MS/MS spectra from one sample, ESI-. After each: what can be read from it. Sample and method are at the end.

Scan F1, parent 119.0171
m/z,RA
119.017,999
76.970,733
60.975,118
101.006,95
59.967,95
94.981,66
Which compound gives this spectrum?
Neutral losses: H2O to 101.006, C3H6 to 76.970. Ion formula probably C4H7O2S-. Class: Sulfonyls. Confidence 0.51. Retention time: 944 s. CE 77.

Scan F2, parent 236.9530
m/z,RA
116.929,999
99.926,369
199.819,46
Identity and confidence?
Reads as inorganic or metal-containing ion. A better scan would help confirm this. Confidence 0.78. Retention time: 946 s. CE 77.

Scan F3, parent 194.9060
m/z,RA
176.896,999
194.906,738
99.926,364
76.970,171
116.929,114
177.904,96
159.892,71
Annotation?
Reads as inorganic or metal-containing ion. Confidence 0.80. Retention time: 943 s. CE 77.

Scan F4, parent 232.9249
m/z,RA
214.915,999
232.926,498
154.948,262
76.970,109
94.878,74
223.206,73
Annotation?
Reads as inorganic or metal-containing ion. Confidence 0.80. Retention time: 945 s. CE 77.

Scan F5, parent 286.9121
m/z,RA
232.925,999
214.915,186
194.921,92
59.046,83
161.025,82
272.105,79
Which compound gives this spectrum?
Reads as inorganic or metal-containing ion. Confidence 0.65. Retention time: 944 s. CE 77.

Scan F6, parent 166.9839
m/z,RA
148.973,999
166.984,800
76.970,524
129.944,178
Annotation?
Neutral losses: H2O to 148.973. Ion formula probably C4H7O3S2-. A better scan would help confirm this. Confidence 0.87. Retention time: 945 s. CE 77.
Structure candidates for C4H8O3S2 [M-H]-, most likely first: 2,3-bis(sulfanyl)oxolane-2,4-diol, OC1COC(O)(S)C1S: 6% | CSS(=O)(=O)C=CCO (in silico): 4% | not listed: 90%

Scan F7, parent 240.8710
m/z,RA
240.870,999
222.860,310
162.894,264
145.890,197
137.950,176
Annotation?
Reads as inorganic or metal-containing ion. Confidence 0.65. Retention time: 945 s. CE 77.

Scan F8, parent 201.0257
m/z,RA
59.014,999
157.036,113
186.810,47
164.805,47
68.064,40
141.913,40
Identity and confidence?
Neutral losses: CO2 to 157.036. Formula candidates: C5H5N4O5-, score 0.24. Retention time: 942 s. CE 77.

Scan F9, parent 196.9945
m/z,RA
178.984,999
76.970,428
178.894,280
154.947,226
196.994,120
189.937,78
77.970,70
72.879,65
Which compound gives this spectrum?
Reads as inorganic or metal-containing ion. Confidence 0.80. Retention time: 944 s. CE 77.

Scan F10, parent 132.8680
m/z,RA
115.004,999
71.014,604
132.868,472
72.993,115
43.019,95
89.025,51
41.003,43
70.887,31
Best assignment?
No annotation. The spectrum may be mixed. Retention time: 942 s. CE 77.

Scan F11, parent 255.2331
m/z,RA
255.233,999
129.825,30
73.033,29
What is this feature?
Composition C16H31O2-; not identified further. A better scan would help confirm this. Retention time: 944 s. CE 77.

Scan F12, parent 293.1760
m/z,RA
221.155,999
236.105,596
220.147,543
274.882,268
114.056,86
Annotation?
Formula candidates: C17H25O4-, score 0.85. Retention time: 942 s. CE 77.

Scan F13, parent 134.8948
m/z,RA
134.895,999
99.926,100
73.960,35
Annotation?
Reads as inorganic or metal-containing ion. A better scan would help confirm this. Confidence 0.78. Retention time: 943 s. CE 77.

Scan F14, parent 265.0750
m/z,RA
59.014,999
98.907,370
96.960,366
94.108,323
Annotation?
C10H17O6S-; most likely C10H18O6S as [M-H]-. No structure assigned. Confidence 0.72. Retention time: 943 s. CE 77.

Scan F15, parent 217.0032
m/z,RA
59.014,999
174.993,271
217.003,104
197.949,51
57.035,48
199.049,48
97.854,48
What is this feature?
Neutral losses: C2H2O to 174.993. Formula candidates: C4H11O6P2-, score 0.57; C5H5N4O4S-, score 0.08. The first would be C4H12O6P2 as [M-H]-. Retention time: 944 s. CE 77.

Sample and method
Source: Escherichia coli
MS platform: Thermo Orbitrap Exploris 240
Material: bacterial cell pellet
Dose: 4x MIC
Time: 2 h
Strain: clinical isolate
Run details: treatment: 4MIC CZA - 0MIC TGC; sample source: E coli bacteria medium supernatant
Title: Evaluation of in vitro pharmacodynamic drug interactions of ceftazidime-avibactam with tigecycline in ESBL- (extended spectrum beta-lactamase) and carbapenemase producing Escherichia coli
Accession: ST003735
